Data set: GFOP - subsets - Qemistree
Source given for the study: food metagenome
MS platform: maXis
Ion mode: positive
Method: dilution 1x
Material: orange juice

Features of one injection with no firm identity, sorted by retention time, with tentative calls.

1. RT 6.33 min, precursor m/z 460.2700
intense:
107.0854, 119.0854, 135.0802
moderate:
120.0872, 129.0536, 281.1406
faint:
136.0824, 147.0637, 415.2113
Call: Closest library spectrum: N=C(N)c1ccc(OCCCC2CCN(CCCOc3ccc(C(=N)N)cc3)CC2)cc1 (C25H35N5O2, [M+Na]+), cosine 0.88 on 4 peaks; too weak to name it. Formula: undetermined. Small ions: 135.0802 C9H11O+, 119.0854 C9H11+, 107.0854 C8H11+.

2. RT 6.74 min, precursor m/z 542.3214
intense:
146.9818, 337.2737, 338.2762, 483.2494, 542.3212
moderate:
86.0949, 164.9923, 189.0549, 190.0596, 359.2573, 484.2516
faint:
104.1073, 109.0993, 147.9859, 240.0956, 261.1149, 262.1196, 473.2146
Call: Ion C26H50NNaO7P+, likely [M+Na]+ of C26H50NO7P; structure open. Likely class: Glycerophospholipids. Estimated probability 0.99.
Fragment ions: 542.3212 precursor; 483.2494 C23H41NaO7P+ loss of C3H9N; 337.2737 C21H37O3+; 190.0596 C5H14NNaO3P+; 189.0549 C11H9O3+; 164.9923 C2H7NaO5P+; 146.9818 C2H5NaO4P+; 104.1073 C5H14NO+

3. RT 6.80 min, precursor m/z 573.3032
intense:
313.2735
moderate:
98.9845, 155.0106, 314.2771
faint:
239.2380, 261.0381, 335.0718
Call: Probably LPI 16:0, C25H49O12P, as [M+H]+. Estimated probability 0.90.
Fragment ions: 313.2735 C19H37O3+; 261.0381 C6H14O9P+; 155.0106 C3H8O5P+; 98.9845 H4O4P+

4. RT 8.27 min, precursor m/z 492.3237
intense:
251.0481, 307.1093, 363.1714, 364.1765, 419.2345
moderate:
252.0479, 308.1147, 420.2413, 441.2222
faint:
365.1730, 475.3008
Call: [M+NH4]+ of C28H43O4P; best candidate, uncertain: bis(2,4-ditert-butylphenyl) hydrogen phosphate, CC(C)(C)c1ccc(OP(=O)(O)Oc2ccc(C(C)(C)C)cc2C(C)(C)C)c(C(C)(C)C)c1. Estimated probability 0.64.
Structure candidates for C28H43O4P [M+NH4]+, most likely first: 0.64 bis(2,4-ditert-butylphenyl) hydrogen phosphate, CC(C)(C)c1ccc(OP(=O)(O)Oc2ccc(C(C)(C)C)cc2C(C)(C)C)c(C(C)(C)C)c1; 0.04 bis(2,6-ditert-butylphenyl) hydrogen phosphate, CC(C)(C)c1cccc(C(C)(C)C)c1OP(=O)(O)Oc1c(C(C)(C)C)cccc1C(C)(C)C; 0.03 bis(3,5-ditert-butylphenyl) hydrogen phosphate, CC(C)(C)c1cc(OP(=O)(O)Oc2cc(C(C)(C)C)cc(C(C)(C)C)c2)cc(C(C)(C)C)c1; 0.29 not listed
Fragment ions: 419.2345 C24H36O4P+ loss of C4H11N; 363.1714 C20H28O4P+ loss of C8H19N; 307.1093 C16H20O4P+ loss of C12H27N

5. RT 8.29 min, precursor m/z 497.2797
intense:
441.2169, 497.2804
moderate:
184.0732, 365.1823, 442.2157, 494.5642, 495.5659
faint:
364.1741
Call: Composition C28H43NaO4P+; not identified further. Another ion of the same compound would help confirm this.

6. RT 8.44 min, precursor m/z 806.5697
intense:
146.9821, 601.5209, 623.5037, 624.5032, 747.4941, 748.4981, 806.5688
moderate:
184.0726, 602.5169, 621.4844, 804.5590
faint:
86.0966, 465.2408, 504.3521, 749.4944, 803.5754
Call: Ion formula probably C44H82NNaO8P+. Likely class: Glycerophospholipids. Estimated probability 0.74.
Fragment ions: 806.5688 precursor; 747.4941 C41H73NaO8P+ loss of C3H9N; 601.5209 C39H69O4+; 146.9821 C2H5NaO4P+; 86.0966 C5H12N+

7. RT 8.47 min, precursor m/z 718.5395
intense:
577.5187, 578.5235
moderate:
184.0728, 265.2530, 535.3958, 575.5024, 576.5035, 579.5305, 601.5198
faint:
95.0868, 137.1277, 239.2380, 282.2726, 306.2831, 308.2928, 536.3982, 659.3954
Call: Composition C39H77NO8P+; not identified further. This scan alone may not settle the call. Estimated probability 0.97.
Fragment ions: 577.5187 C37H69O4+ loss of C2H8NO4P; 575.5024 C37H67O4+ loss of C2H10NO4P; 265.2530 C18H33O+; 239.2380 C16H31O+; 184.0728 C5H15NO4P+

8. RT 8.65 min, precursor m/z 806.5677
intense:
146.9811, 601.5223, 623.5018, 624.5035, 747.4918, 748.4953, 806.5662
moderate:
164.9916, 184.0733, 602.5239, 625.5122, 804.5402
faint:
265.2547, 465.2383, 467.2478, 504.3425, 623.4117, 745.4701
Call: Ion formula probably C44H82NNaO8P+. Likely class: Glycerophospholipids. Estimated probability 0.74.
Fragment ions: 806.5662 precursor; 747.4918 C41H73NaO8P+ loss of C3H9N; 601.5223 C42H67NO+•; 504.3425 C24H52NNaO6P+; 465.2383 C23H39NaO6P+; 164.9916 C2H7NaO5P+; 146.9811 C2H5NaO4P+

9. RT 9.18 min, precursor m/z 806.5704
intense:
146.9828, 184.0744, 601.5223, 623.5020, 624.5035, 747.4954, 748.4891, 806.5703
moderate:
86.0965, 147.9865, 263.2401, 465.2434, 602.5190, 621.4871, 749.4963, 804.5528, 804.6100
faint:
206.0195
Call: Composition C44H82NNaO8P+; not identified further. Likely class: Glycerophospholipids. Estimated probability 0.90.
Fragment ions: 806.5703 precursor; 749.4963 C40H73NNaO8P+•; 748.4891 C40H72NNaO8P+ loss of C4H10; 747.4954 C41H73NaO8P+ loss of C3H9N; 601.5223 C42H67NO+•; 206.0195 C4H10NNaO5P+; 86.0965 C5H12N+

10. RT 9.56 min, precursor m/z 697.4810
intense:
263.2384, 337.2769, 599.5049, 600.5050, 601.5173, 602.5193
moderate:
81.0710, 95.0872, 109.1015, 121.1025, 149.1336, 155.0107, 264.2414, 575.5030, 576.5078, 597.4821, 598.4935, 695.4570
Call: Tentatively the lipid PA 36:4 (C39H69O8P, [M+H]+). This scan alone may not settle the call. Estimated probability 0.55.
Fragment ions: 601.5173 C39H69O4+ loss of HO4P; 599.5049 C39H67O4+ loss of H3PO4; 575.5030 C37H67O4+ loss of C2H3O4P; 155.0107 C3H8O5P+; 109.1015 C8H13+

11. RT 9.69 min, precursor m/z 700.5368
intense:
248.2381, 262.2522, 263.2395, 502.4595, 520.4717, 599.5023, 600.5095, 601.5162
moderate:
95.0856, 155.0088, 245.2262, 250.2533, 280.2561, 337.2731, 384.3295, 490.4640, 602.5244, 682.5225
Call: Ion formula probably C39H74NO9+.

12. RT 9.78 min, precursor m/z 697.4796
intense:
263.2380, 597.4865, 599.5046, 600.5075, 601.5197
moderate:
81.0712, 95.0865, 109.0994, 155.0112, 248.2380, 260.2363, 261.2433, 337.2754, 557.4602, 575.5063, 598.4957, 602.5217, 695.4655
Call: Tentatively the lipid PA 36:4 (C39H69O8P, [M+H]+). Estimated probability 0.58.
Fragment ions: 601.5197 C39H69O4+ loss of HO4P; 599.5046 C39H67O4+ loss of H3PO4; 597.4865 C39H65O4+ loss of H5O4P; 263.2380 C18H31O+; 261.2433 C15H33O3+; 155.0112 C3H8O5P+; 95.0865 C7H11+

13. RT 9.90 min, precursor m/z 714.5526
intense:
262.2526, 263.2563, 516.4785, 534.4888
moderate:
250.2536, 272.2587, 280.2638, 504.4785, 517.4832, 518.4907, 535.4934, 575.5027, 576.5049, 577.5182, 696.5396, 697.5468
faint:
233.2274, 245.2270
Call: Tentatively the lipid HexCer 34:2;O3 (C40H75NO9, [M+H]+). Estimated probability 0.52.
Fragment ions: 696.5396 C40H74NO8+ loss of H2O; 577.5182 C37H69O4+ loss of C3H7NO5; 575.5027 C37H67O4+ loss of C3H9NO5; 534.4888 C34H64NO3+ loss of C6H12O6; 516.4785 C34H62NO2+ loss of C6H14O7; 504.4785 C33H62NO2+; 280.2638 C18H34NO+; 272.2587 C16H34NO2+; 262.2526 C18H32N+; 250.2536 C17H32N+; 245.2270 C18H29+

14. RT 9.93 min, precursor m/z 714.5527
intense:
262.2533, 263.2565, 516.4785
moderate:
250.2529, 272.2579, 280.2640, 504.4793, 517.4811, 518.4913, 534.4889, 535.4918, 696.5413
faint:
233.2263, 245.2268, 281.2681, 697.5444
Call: Tentatively the lipid HexCer 34:2;O3 (C40H75NO9, [M+H]+). Estimated probability 0.53.
Fragment ions: 696.5413 C40H74NO8+ loss of H2O; 534.4889 C34H64NO3+ loss of C6H12O6; 518.4913 C34H64NO2+ loss of C6H12O7; 516.4785 C34H62NO2+ loss of C6H14O7; 504.4793 C33H62NO2+; 280.2640 C18H34NO+; 272.2579 C16H34NO2+; 262.2533 C18H32N+; 250.2529 C17H32N+; 233.2263 C17H29+

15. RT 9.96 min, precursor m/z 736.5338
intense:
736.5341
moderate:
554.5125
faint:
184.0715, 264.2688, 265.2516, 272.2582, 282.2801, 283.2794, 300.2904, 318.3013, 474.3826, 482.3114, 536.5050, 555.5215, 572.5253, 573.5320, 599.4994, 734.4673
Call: Tentatively the lipid HexCer 34:2;O3 (C40H75NO9, [M+Na]+). Another ion of the same compound would help confirm this. Estimated probability 0.83.
Fragment ions: 736.5341 precursor; 599.4994 C37H68NaO4+ loss of C3H7NO5; 572.5253 C34H70NO5+ loss of C6H5NaO4; 554.5125 C34H68NO4+ loss of C6H7NaO5; 536.5050 C34H66NO3+; 482.3114 C26H44NO7+; 318.3013 C18H40NO3+; 300.2904 C18H38NO2+; 282.2801 C18H36NO+; 272.2582 C16H34NO2+; 265.2516 C18H33O+; 264.2688 C18H34N+

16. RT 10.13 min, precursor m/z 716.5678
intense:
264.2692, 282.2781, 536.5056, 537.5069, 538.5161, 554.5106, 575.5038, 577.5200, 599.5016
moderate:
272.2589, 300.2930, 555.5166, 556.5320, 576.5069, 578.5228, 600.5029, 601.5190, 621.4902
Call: Ion C40H78NO9+, likely [M+H]+ of C40H77NO9; structure open. Likely class: Sphingolipids. This scan alone may not settle the call. Estimated probability 0.91.
Fragment ions: 601.5190 C39H69O4+ loss of CH9NO5; 599.5016 C39H67O4+ loss of CH11NO5; 577.5200 C37H69O4+ loss of C3H9NO5; 575.5038 C37H67O4+ loss of C3H11NO5; 556.5320 C34H70NO4+ loss of C6H8O5; 536.5056 C34H66NO3+ loss of C6H12O6; 282.2781 C18H36NO+; 272.2589 C16H34NO2+; 264.2692 C18H34N+

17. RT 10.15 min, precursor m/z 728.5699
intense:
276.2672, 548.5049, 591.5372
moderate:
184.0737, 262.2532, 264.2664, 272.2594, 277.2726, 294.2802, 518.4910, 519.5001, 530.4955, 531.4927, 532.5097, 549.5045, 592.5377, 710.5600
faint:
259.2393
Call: Ion formula probably C41H78NO9+. This scan alone may not settle the call.

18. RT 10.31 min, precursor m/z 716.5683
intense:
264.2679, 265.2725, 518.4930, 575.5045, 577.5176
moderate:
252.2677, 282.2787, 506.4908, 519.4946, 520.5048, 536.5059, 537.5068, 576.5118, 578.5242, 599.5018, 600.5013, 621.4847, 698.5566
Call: Tentatively the lipid HexCer 34:1;O3 (C40H77NO9, [M+H]+). Estimated probability 0.69.
Fragment ions: 698.5566 C40H76NO8+ loss of H2O; 600.5013 C38H66NO4+ loss of C2H12O5; 599.5018 C39H67O4+ loss of CH11NO5; 577.5176 C37H69O4+ loss of C3H9NO5; 575.5045 C37H67O4+ loss of C3H11NO5; 536.5059 C34H66NO3+ loss of C6H12O6; 518.4930 C34H64NO2+ loss of C6H14O7; 282.2787 C18H36NO+; 264.2679 C18H34N+; 252.2677 C17H34N+

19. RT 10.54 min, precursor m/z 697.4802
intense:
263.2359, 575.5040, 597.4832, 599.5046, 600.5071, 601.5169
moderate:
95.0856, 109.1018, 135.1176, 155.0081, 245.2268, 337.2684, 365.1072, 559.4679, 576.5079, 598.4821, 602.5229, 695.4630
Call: Tentatively the lipid PA 36:4 (C39H69O8P, [M+H]+). Estimated probability 0.52.
Fragment ions: 601.5169 C39H69O4+ loss of HO4P; 599.5046 C39H67O4+ loss of H3PO4; 575.5040 C37H67O4+ loss of C2H3O4P; 263.2359 C18H31O+; 245.2268 C18H29+; 135.1176 C10H15+; 109.1018 C8H13+; 95.0856 C7H11+

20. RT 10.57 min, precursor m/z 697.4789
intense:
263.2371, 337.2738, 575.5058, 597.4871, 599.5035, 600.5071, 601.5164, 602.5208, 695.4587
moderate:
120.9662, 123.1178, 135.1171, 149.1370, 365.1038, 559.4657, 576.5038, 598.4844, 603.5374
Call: Tentatively the lipid PA 36:4 (C39H69O8P, [M+H]+). Estimated probability 0.52.
Fragment ions: 599.5035 C39H67O4+ loss of H3PO4; 597.4871 C39H65O4+ loss of H5O4P; 575.5058 C37H67O4+ loss of C2H3O4P; 337.2738 C21H37O3+; 263.2371 C18H31O+; 135.1171 C10H15+; 123.1178 C9H15+

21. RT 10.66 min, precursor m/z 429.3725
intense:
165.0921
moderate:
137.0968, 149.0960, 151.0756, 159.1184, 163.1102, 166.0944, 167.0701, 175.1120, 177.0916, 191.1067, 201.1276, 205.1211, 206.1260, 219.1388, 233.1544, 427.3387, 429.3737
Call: Composition C29H49O2+; not identified further. This scan alone may not settle the call.

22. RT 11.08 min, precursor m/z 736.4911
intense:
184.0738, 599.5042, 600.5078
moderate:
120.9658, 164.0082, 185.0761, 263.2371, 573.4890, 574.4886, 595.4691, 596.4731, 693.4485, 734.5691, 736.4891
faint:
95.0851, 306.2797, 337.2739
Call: Ion formula probably C41H71NO8P+. Estimated probability 0.88.
Fragment ions: 736.4891 precursor; 693.4485 C39H66O8P+ loss of C2H5N; 599.5042 C39H67O4+ loss of C2H4NO4P; 573.4890 C37H65O4+ loss of C4H6NO4P; 337.2739 C21H37O3+; 306.2797 C20H36NO+; 263.2371 C18H31O+; 184.0738 C5H15NO4P+

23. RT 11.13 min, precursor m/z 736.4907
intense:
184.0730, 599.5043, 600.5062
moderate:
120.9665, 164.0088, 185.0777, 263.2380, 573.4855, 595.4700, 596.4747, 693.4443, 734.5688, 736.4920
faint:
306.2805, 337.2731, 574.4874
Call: Ion formula probably C41H71NO8P+. Estimated probability 0.88.
Fragment ions: 736.4920 precursor; 599.5043 C39H67O4+ loss of C2H4NO4P; 573.4855 C37H65O4+ loss of C4H6NO4P; 306.2805 C20H36NO+; 263.2380 C18H31O+; 184.0730 C5H15NO4P+

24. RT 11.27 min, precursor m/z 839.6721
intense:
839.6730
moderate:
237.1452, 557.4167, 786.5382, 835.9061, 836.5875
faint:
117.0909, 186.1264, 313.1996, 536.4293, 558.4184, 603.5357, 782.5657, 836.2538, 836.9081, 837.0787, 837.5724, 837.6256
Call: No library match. Formula: undetermined. Small ions: 117.0909 C6H13O2+.

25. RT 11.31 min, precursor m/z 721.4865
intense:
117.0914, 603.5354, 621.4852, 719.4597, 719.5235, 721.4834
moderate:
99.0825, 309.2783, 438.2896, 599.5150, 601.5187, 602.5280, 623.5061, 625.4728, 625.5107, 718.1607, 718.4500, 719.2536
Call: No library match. Formula: undetermined. Small ions: 117.0914 C6H13O2+.
